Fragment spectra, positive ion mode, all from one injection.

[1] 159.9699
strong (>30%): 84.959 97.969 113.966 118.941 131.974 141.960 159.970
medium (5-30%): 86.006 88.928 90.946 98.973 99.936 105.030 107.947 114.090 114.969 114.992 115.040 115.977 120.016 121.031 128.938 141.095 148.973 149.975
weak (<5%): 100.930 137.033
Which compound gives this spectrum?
Likely inorganic or metal-containing ion. RT 40 s.

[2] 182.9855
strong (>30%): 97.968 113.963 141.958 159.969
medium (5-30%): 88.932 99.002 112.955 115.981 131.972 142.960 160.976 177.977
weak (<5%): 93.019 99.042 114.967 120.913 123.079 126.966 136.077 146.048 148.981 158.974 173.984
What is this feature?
Likely inorganic or metal-containing ion. RT 42 s.

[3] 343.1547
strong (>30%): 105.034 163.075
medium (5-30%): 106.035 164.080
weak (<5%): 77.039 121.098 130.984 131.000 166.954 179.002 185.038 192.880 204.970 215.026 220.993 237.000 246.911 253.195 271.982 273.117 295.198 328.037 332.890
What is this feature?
Tentatively Di(propylene glycol) dibenzoate, CC(COCC(C)OC(=O)c1ccccc1)OC(=O)c1ccccc1 or a related isomer (C20H22O5, [M+H]+). This scan alone may not settle the call. RT 45 s.
Ranked candidates for C20H22O5 [M+H]+: Di(propylene glycol) dibenzoate, CC(COCC(C)OC(=O)c1ccccc1)OC(=O)c1ccccc1 38%; 2-(2-benzoyloxypropoxy)propyl benzoate, CC(COC(=O)c1ccccc1)OCC(C)OC(=O)c1ccccc1 20%; 3-(3-benzoyloxypropoxy)propyl benzoate, O=C(OCCCOCCCOC(=O)c1ccccc1)c1ccccc1 10%; something else 32%
Peak assignments: 163.075 C10H11O2+ loss of C10H12O3; 105.034 C7H5O+

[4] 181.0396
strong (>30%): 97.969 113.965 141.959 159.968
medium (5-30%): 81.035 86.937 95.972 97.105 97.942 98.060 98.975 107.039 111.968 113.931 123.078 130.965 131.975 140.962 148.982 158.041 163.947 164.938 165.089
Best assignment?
Likely inorganic or metal-containing ion. This scan alone may not settle the call. RT 48 s.

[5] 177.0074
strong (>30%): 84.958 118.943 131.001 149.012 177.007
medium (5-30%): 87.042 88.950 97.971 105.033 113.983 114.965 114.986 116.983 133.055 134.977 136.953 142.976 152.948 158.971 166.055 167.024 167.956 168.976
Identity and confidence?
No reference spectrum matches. No confident formula. Mass differences fit CO to 149.012, CH2O2 to 131.001. RT 48 s.

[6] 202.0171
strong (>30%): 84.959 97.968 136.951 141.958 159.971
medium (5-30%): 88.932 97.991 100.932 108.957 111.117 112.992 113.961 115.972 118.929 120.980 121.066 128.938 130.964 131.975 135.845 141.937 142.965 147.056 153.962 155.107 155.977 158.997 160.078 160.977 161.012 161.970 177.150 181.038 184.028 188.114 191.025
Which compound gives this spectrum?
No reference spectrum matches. No confident formula. Mass differences fit C3H6 to 159.971. RT 52 s.

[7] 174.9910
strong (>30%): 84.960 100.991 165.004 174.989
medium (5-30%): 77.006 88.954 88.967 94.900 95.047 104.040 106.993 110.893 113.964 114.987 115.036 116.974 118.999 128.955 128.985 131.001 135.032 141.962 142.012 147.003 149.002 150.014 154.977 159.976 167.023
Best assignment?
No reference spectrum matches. No confident formula. Mass differences fit CO2 to 131.001, CH2O2 to 128.985, C2H2O3 to 100.991. Small ions: 142.012 C5H4NO4+. RT 53 s.

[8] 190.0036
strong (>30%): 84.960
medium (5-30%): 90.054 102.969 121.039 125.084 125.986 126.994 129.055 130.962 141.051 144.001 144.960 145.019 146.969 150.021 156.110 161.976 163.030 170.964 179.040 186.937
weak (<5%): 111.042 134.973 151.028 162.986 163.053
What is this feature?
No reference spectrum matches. No confident formula. Mass differences fit CH2O2 + H2O to 125.986. RT 59 s.

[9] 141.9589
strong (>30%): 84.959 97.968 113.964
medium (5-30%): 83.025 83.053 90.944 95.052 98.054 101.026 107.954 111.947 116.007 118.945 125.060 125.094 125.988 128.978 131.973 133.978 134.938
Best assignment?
Likely inorganic or metal-containing ion. RT 73 s.

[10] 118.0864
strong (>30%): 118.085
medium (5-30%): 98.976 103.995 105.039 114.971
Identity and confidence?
Composition C5H12NO2+; not identified further. RT 74 s.

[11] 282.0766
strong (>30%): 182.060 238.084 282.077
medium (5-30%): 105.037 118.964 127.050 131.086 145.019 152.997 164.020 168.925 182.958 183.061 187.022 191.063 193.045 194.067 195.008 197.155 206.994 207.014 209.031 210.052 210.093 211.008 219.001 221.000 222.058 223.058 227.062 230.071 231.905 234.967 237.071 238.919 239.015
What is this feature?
Best ion formula, uncertain: C16H12NO4+. RT 83 s.

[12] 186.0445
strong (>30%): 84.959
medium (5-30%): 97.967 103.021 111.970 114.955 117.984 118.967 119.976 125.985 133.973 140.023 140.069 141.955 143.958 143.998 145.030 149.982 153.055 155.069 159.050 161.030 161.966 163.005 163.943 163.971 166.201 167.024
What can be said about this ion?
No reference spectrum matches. No confident formula. Mass differences fit C3H6 to 143.998. RT 90 s.

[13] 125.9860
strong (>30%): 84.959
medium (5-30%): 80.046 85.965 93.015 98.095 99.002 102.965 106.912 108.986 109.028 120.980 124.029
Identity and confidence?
Likely inorganic or metal-containing ion. This scan alone may not settle the call. RT 101 s.

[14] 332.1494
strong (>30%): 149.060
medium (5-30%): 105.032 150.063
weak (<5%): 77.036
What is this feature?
Best ion formula, uncertain: C18H22NO5+. Another ion of the same compound would help confirm this. RT 101 s.
Peak assignments: 149.060 C9H9O2+ loss of C9H13NO3

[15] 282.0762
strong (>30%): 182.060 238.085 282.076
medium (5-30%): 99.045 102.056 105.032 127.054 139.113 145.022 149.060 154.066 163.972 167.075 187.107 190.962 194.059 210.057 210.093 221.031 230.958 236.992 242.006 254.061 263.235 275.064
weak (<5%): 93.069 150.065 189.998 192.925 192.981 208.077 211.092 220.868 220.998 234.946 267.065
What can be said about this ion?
Ion C16H12NO4+, likely [M+H]+ of C16H11NO4; structure open. RT 116 s.

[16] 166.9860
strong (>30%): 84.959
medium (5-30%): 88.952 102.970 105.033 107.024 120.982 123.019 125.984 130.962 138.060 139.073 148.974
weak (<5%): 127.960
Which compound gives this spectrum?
Likely inorganic or metal-containing ion. RT 128 s.

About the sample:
Mass spectrometer: maXis
Preparation in this study: Stool extracted with ethanol/methanol, diluted 2x, injected in 50% MeOH. Bruker maXis Impact, C18 reversed-phase UHPLC, positive-mode LC-MS/MS.
Run type: pooled QC
Project: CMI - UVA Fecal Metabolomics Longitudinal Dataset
